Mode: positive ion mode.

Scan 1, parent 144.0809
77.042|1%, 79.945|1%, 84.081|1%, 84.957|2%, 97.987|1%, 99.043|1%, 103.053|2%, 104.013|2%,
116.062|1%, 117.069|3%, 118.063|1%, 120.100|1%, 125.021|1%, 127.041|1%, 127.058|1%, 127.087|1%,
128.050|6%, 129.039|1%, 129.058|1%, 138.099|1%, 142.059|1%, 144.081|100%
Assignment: Mass differences fit HCN to 117.069. Ion formula C10H10N+; adduct and structure open. It comes off at 2.2 min.

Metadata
Source: Eggerthella lenta
MS platform: maXis
Preparation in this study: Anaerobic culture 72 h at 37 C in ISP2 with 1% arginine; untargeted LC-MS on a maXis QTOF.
Sample: time: 72 h; medium: ISP2 with 1% arginine; method: maXis; strain: AB12n2; setting: anaerobic, 37 C
Project: UCSF E lenta cultures of 30 isolates
